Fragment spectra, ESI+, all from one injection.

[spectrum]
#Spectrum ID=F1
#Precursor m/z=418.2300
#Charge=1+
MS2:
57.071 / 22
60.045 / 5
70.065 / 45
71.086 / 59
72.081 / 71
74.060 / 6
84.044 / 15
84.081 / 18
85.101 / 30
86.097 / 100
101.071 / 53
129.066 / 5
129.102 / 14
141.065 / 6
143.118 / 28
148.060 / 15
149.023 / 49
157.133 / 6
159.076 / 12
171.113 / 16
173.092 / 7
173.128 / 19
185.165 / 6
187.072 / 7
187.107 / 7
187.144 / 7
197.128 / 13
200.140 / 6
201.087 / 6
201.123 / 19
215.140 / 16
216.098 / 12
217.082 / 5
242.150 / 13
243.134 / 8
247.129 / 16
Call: By mass alone: 173.092 C7H13N2O3+, 159.076 C6H11N2O3+, 141.065 C6H9N2O2+, 101.071 C4H9N2O+, 86.097 C5H12N+, 85.101 C6H13+, 84.081 C5H10N+, 84.044 C4H6NO+, 74.060 C3H8NO+, 72.081 C4H10N+, 71.086 C5H11+, 70.065 C4H8N+, 60.045 C2H6NO+, 57.071 C4H9+. Possible markers: 86.097 (leucine or isoleucine immonium), 84.081 (lysine or pipecolate immonium), 84.044 (glutamate or glutamine fragment). Elutes at 43 s.

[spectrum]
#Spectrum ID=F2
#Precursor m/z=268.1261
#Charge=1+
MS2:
56.050 / 12 <C3H6N+>
60.045 / 3 <C2H6NO+>
69.070 / 8 <C5H9+>
70.065 / 32 <C4H8N+>
72.081 / 28 <C4H10N+>
74.060 / 8 <C3H8NO+>
84.045 / 10 <C4H6NO+>
84.081 / 47 <C5H10N+>
86.097 / 40 <C5H12N+>
102.055 / 3 <C4H8NO2+>
104.053 / 4
107.049 / 3 <C7H7O+>
110.071 / 14 <C5H8N3+>
112.087 / 4 <C5H10N3+>
114.103 / 3 <C5H12N3+>
115.037 / 4 <C3H8NaO3+>
116.071 / 3 <C5H10NO2+>
120.081 / 33 <C8H10N+>
122.097 / 27 <C8H12N+>
129.102 / 30 <C6H13N2O+>
130.086 / 8 <C6H12NO2+>
136.076 / 16 <C8H10NO+>
147.092 / 10 <C9H11N2+>
147.113 / 4 <C6H15N2O2+>
155.043 / 4 <C4H8N2NaO3+>
164.119 / 9 <C9H14N3+>
166.087 / 7 <C9H12NO2+>
175.119 / 4
181.145 / 12
206.118 / 8
223.004 / 7
223.105 / 3 <C9H16N2NaO3+ (CH3NO lost)>
225.134 / 9
241.014 / 3
251.101 / 3 <C10H16N2NaO4+ (NH3 lost)>
268.127 / 100 <precursor>
Call: Ion C10H19N3NaO4+, likely [M+Na]+ of C10H19N3O4; structure open. Likely class: Carboxylic acids and derivatives. Another ion of the same compound would help confirm this. Elutes at 44 s.

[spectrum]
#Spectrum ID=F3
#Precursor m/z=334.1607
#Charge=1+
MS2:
60.045 / 38 <C2H6NO+>
70.066 / 16 <C4H8N+>
72.081 / 21 <C4H10N+>
74.060 / 9 <C3H8NO+>
84.044 / 9 <C4H6NO+>
84.081 / 28 <C5H10N+>
86.097 / 100 <C5H12N+>
87.056 / 16 <C3H7N2O+>
87.100 / 12
88.040 / 7 <C3H6NO2+>
101.071 / 9 <C4H9N2O+>
115.050 / 36 <C4H7N2O2+>
116.071 / 8 <C5H10NO2+>
120.081 / 7 <C8H10N+>
129.102 / 22 <C6H13N2O+>
130.050 / 6 <C5H8NO3+>
130.065 / 8 <C9H8N+>
131.081 / 20 <C5H11N2O2+>
132.102 / 58 <C6H14NO2+>
134.081 / 16 <C5H12NO3+>
136.076 / 9 <C8H10NO+>
157.061 / 79 <C6H9N2O3+>
159.092 / 15 <C10H11N2+>
170.061 / 7 <C11H8NO+>
173.129 / 47 <C8H17N2O2+>
174.088 / 4
175.072 / 47 <C6H11N2O4+>
186.168 / 4
189.124 / 6 <C8H17N2O3+>
201.123 / 20 <C9H17N2O3+>
202.083 / 4
203.066 / 69 <C7H11N2O5+>
204.071 / 6
212.091 / 8 <C10H14NO4+>
247.128 / 16 <C10H19N2O5+ (C3H5NO2 lost)>
270.144 / 7 <C12H20N3O4+ (CH2O2 + H2O lost)>
Call: [M+H]+ of C13H23N3O7; a weak lead is Ser-Asp-Leu, CC(C)CC(NC(=O)C(CC(=O)O)NC(=O)C(N)CO)C(=O)O or something close to it. Likely class: Polypeptides. Elutes at 44 s.
Ranked candidates for C13H23N3O7 [M+H]+: Ser-Asp-Leu, CC(C)CC(NC(=O)C(CC(=O)O)NC(=O)C(N)CO)C(=O)O 0.22 | Ser-Asp-Ile, CCC(C)C(NC(=O)C(CC(=O)O)NC(=O)C(N)CO)C(=O)O 0.08 | not listed 0.70

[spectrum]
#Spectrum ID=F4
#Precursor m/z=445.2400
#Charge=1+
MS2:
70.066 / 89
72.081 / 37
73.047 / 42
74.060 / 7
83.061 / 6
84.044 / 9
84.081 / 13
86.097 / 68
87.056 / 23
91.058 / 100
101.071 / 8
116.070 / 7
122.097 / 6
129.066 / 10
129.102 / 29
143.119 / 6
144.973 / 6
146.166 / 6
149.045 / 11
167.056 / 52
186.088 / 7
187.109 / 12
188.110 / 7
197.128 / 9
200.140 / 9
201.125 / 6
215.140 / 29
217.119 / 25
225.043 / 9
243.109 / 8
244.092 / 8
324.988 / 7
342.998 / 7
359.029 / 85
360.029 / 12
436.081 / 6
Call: By mass alone: 146.166 C7H20N3+, 143.119 C7H15N2O+, 122.097 C8H12N+, 116.070 C5H10NO2+, 101.071 C4H9N2O+, 87.056 C3H7N2O+, 86.097 C5H12N+, 84.081 C5H10N+, 84.044 C4H6NO+, 83.061 C4H7N2+, 74.060 C3H8NO+, 72.081 C4H10N+, 70.066 C4H8N+. Possible markers: 86.097 (leucine or isoleucine immonium), 70.066 (proline immonium). Elutes at 48 s.

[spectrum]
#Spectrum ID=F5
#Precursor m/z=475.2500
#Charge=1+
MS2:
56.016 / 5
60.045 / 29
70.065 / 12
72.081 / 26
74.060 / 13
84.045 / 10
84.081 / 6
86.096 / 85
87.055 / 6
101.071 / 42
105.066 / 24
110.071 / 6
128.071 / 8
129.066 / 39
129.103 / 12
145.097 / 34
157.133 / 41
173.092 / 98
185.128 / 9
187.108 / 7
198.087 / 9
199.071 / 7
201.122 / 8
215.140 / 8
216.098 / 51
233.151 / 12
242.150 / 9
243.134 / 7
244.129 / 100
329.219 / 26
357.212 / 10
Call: By mass alone: 145.097 C6H13N2O2+, 129.103 C6H13N2O+, 105.066 C3H9N2O2+, 101.071 C4H9N2O+, 87.055 C3H7N2O+, 86.096 C5H12N+, 84.081 C5H10N+, 84.045 C4H6NO+, 74.060 C3H8NO+, 72.081 C4H10N+, 70.065 C4H8N+, 60.045 C2H6NO+. Possible markers: 86.096 (leucine or isoleucine immonium). Elutes at 53 s.

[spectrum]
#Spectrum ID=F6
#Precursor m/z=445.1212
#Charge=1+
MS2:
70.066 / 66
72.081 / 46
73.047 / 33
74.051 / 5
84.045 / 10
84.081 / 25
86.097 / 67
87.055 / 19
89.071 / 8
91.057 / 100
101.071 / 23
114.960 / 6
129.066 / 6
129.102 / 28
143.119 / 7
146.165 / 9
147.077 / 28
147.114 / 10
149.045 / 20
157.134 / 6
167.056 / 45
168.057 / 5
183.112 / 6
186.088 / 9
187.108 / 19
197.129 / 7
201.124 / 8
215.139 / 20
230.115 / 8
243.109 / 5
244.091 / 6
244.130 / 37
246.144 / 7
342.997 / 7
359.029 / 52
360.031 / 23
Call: Likely metal adduct ion. Elutes at 57 s.

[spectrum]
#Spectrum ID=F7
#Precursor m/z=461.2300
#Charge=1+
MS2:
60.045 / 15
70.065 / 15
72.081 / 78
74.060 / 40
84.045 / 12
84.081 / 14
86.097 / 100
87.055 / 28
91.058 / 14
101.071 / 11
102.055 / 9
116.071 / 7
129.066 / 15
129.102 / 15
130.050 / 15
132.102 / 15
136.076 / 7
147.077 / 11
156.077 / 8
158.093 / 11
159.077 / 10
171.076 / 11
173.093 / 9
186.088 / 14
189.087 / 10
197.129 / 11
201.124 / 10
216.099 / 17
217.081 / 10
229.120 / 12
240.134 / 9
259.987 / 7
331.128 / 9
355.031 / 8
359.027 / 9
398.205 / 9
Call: By mass alone: 171.076 C7H11N2O3+, 156.077 C6H10N3O2+, 136.076 C8H10NO+, 132.102 C6H14NO2+, 130.050 C5H8NO3+, 116.071 C5H10NO2+, 102.055 C4H8NO2+, 101.071 C4H9N2O+, 87.055 C3H7N2O+, 86.097 C5H12N+, 84.081 C5H10N+, 84.045 C4H6NO+, 74.060 C3H8NO+, 72.081 C4H10N+, 70.065 C4H8N+, 60.045 C2H6NO+. Possible markers: 86.097 (leucine or isoleucine immonium). Tentative formulas, best first: C24H33N2O7+, score 0.12. Elutes at 59 s.

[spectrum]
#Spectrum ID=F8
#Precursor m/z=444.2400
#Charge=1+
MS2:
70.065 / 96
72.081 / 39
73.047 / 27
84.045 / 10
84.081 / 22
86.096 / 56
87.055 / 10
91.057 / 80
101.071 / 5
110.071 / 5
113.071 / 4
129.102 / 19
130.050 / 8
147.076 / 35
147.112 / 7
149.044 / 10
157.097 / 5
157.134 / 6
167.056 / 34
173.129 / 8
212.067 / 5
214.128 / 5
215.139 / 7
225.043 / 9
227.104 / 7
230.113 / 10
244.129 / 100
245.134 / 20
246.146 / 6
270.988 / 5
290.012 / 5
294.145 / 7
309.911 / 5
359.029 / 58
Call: By mass alone: 147.112 C6H15N2O2+, 147.076 C5H11N2O3+, 130.050 C5H8NO3+, 101.071 C4H9N2O+, 87.055 C3H7N2O+, 86.096 C5H12N+, 84.081 C5H10N+, 84.045 C4H6NO+, 72.081 C4H10N+, 70.065 C4H8N+. Possible markers: 86.096 (leucine or isoleucine immonium), 84.081 (lysine or pipecolate immonium), 70.065 (proline immonium). Elutes at 61 s.

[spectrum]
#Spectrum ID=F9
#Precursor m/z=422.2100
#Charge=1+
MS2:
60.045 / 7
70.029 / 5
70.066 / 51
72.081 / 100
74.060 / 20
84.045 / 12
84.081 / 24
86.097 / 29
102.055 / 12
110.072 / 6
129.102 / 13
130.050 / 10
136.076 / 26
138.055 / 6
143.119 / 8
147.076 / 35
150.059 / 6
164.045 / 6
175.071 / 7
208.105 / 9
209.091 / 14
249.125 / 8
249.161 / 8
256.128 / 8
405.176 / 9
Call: By mass alone: 147.076 C5H11N2O3+, 143.119 C7H15N2O+, 130.050 C5H8NO3+, 102.055 C4H8NO2+, 86.097 C5H12N+, 84.081 C5H10N+, 84.045 C4H6NO+, 74.060 C3H8NO+, 72.081 C4H10N+, 70.066 C4H8N+, 70.029 C3H4NO+, 60.045 C2H6NO+. Possible markers: 86.097 (leucine or isoleucine immonium), 84.081 (lysine or pipecolate immonium), 70.066 (proline immonium). Elutes at 63 s.

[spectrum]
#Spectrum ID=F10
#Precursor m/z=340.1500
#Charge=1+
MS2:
56.050 / 4 <C3H6N+>
60.045 / 40 <C2H6NO+>
70.065 / 38 <C4H8N+>
72.081 / 48 <C4H10N+>
74.061 / 6 <C3H8NO+>
84.045 / 22 <C4H6NO+>
84.081 / 44 <C5H10N+>
86.097 / 49 <C5H12N+>
88.039 / 4 <C3H6NO2+>
101.071 / 7 <C4H9N2O+>
102.055 / 42 <C4H8NO2+>
104.053 / 6
110.071 / 23 <C5H8N3+>
116.070 / 5 <C5H10NO2+>
120.081 / 100 <C8H10N+>
121.084 / 19
129.066 / 25 <C5H9N2O2+>
129.102 / 43 <C6H13N2O+>
136.076 / 29 <C8H10NO+>
143.118 / 6 <C7H15N2O+>
147.076 / 60 <C5H11N2O3+>
147.113 / 6 <C6H15N2O2+>
157.061 / 6 <C6H9N2O3+>
166.086 / 75 <C9H12NO2+>
167.090 / 8
175.071 / 45 <C6H11N2O4+>
197.102 / 5 <C7H17O6+>
253.118 / 11 <C12H17N2O4+ (C3H5NO2 lost)>
322.038 / 5
326.397 / 6
Call: [M+H]+ of C15H21N3O6; a weak lead is Ser-Ser-Phe, NC(CO)C(=O)NC(CO)C(=O)NC(Cc1ccccc1)C(=O)O or something close to it. Likely class: Polypeptides. Elutes at 65 s.
Ranked candidates for C15H21N3O6 [M+H]+: Ser-Ser-Phe, NC(CO)C(=O)NC(CO)C(=O)NC(Cc1ccccc1)C(=O)O 0.61 | not listed 0.39

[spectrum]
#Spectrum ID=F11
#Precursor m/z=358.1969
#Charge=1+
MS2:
60.045 / 5 <C2H6NO+>
70.029 / 3
70.066 / 56 <C4H8N+>
72.081 / 46 <C4H10N+>
74.060 / 6 <C3H8NO+>
84.045 / 15 <C4H6NO+>
84.081 / 39 <C5H10N+>
86.097 / 100 <C5H12N+>
87.055 / 5 <C3H7N2O+>
87.100 / 5
88.039 / 4
101.071 / 4 <C4H9N2O+>
110.072 / 5 <C5H8N3+>
116.071 / 13 <C5H10NO2+>
118.087 / 3
129.102 / 47 <C6H13N2O+>
130.087 / 7 <C6H12NO2+>
130.106 / 3
132.102 / 3
143.118 / 7 <C7H15N2O+>
147.077 / 4 <C5H11N2O3+>
147.113 / 5 <C6H15N2O2+>
171.113 / 7 <C8H15N2O2+>
173.128 / 13 <C8H17N2O2+>
185.165 / 20 <C10H21N2O+>
189.124 / 4
199.182 / 5 <C11H23N2O+>
201.124 / 5 <C9H17N2O3+>
213.160 / 3
215.139 / 3
239.103 / 4
241.836 / 3
245.113 / 28 <C10H17N2O5+>
330.132 / 4
339.201 / 3
358.202 / 4 <precursor>
Call: [M+H]+ of C16H27N3O6; a weak lead is Ile-Glu-Pro, CCC(C)C(N)C(=O)NC(CCC(=O)O)C(=O)N1CCCC1C(=O)O or something close to it. A better scan would help confirm this. Elutes at 66 s.
Ranked candidates for C16H27N3O6 [M+H]+: Ile-Glu-Pro, CCC(C)C(N)C(=O)NC(CCC(=O)O)C(=O)N1CCCC1C(=O)O 0.21 | Leu-Glu-Pro, CC(C)CC(N)C(=O)NC(CCC(=O)O)C(=O)N1CCCC1C(=O)O 0.06 | not listed 0.73

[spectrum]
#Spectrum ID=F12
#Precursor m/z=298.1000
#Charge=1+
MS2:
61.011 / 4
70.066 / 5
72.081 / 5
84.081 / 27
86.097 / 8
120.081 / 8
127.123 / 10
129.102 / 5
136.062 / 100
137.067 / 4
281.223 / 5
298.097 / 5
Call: By mass alone: 120.081 C8H10N+, 86.097 C5H12N+, 84.081 C5H10N+, 72.081 C4H10N+. Possible markers: 84.081 (lysine or pipecolate immonium). Elutes at 67 s.

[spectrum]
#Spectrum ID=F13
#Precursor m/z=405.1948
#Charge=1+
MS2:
60.045 / 50 <C2H6NO+>
61.054 / 6
70.066 / 43 <C4H8N+>
71.086 / 8 <C5H11+>
72.081 / 45 <C4H10N+>
74.060 / 34 <C3H8NO+>
84.081 / 30 <C5H10N+>
86.097 / 100 <C5H12N+>
110.071 / 10 <C5H8N3+>
127.086 / 7 <C6H11N2O+>
129.102 / 30 <C6H13N2O+>
131.082 / 15 <C5H11N2O2+>
132.102 / 58 <C6H14NO2+>
136.076 / 15 <C8H10NO+>
141.066 / 44 <C6H9N2O2+>
159.077 / 48 <C6H11N2O3+>
171.077 / 11 <C7H11N2O3+>
173.129 / 31 <C8H17N2O2+>
175.070 / 26 <C6H11N2O4+>
187.072 / 12 <C7H11N2O4+>
201.124 / 47 <C9H17N2O3+>
203.067 / 17 <C7H11N2O5+>
203.139 / 13 <C9H19N2O3+>
219.134 / 61 <C9H19N2O4+>
247.129 / 15 <C10H19N2O5+>
270.145 / 9 <C12H20N3O4+>
274.103 / 18 <C10H16N3O6+>
319.217 / 8
Call: Ion C16H29N4O8+, likely [M+H]+ of C16H28N4O8; structure open. Elutes at 68 s.

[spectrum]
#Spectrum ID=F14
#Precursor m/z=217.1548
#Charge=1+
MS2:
69.070 / 5 <C5H9+>
84.081 / 3
86.097 / 100 <C5H12N+>
87.100 / 7
104.071 / 4
111.044 / 6 <C6H7O2+>
154.123 / 3
155.070 / 10
156.102 / 18 <C8H14NO2+ (C2H7NO lost)>
172.133 / 4
173.081 / 10
174.113 / 7 <C8H16NO3+ (C2H5N lost)>
194.943 / 6
Call: Ion C10H21N2O3+, likely [M+H]+ of C10H20N2O3; structure open. Likely class: Carboxylic acids and derivatives. Elutes at 73 s.

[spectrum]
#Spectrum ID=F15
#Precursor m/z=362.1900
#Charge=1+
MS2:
56.050 / 12 <C3H6N+>
57.070 / 32 <C4H9+>
70.065 / 11 <C4H8N+>
72.081 / 10 <C4H10N+>
74.060 / 54 <C3H8NO+>
84.045 / 23 <C4H6NO+>
84.081 / 11 <C5H10N+>
86.097 / 63 <C5H12N+>
101.071 / 15 <C4H9N2O+>
102.055 / 22 <C4H8NO2+>
104.053 / 10
120.081 / 7 <C8H10N+>
129.103 / 9 <C6H13N2O+>
131.082 / 11 <C5H11N2O2+>
132.102 / 48 <C6H14NO2+>
140.071 / 61 <C7H10NO2+>
141.066 / 8 <C6H9N2O2+>
145.097 / 11 <C6H13N2O2+>
149.023 / 29 <C8H5O3+>
158.082 / 8 <C7H12NO3+>
159.077 / 24 <C6H11N2O3+>
167.082 / 9 <C8H11N2O2+>
168.066 / 30 <C8H10NO3+>
170.045 / 7 <C7H8NO4+>
170.093 / 15 <C7H12N3O2+>
185.092 / 27 <C8H13N2O3+>
189.124 / 9 <C8H17N2O3+>
197.128 / 11 <C10H17N2O2+>
203.103 / 100 <C8H15N2O4+>
203.139 / 7 <C9H19N2O3+>
204.106 / 11
213.087 / 8 <C9H13N2O4+>
218.096 / 12
231.098 / 88 <C9H15N2O5+>
232.101 / 9
243.134 / 16 <C11H19N2O4+>
Call: [M+H]+ of C15H27N3O7; a weak lead is Thr-Glu-Ile, CCC(C)C(NC(=O)C(CCC(=O)O)NC(=O)C(N)C(C)O)C(=O)O or something close to it. Likely class: Polypeptides. Elutes at 76 s.
Ranked candidates for C15H27N3O7 [M+H]+: Thr-Glu-Leu, CC(C)CC(NC(=O)C(CCC(=O)O)NC(=O)C(N)C(C)O)C(=O)O 0.25 | Thr-Glu-Ile, CCC(C)C(NC(=O)C(CCC(=O)O)NC(=O)C(N)C(C)O)C(=O)O 0.09 | not listed 0.66

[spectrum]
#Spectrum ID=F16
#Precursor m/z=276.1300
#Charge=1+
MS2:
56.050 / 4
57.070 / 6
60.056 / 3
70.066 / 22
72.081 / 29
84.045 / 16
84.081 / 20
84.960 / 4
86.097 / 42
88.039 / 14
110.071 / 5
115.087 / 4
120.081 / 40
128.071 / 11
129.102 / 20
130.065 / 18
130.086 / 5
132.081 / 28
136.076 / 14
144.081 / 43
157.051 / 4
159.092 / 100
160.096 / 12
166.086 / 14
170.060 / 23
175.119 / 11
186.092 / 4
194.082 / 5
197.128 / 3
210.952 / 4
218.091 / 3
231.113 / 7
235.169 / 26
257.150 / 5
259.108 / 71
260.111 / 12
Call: By mass alone: 132.081 C9H10N+, 84.081 C5H10N+, 72.081 C4H10N+, 70.066 C4H8N+, 57.070 C4H9+. Possible markers: 84.081 (lysine or pipecolate immonium), 70.066 (proline immonium). Elutes at 76 s.

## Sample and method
Organism: Rattus norvegicus
MS platform: Q Exactive
Sample metadata: material: feces
Study: ONR RatStudy
MassIVE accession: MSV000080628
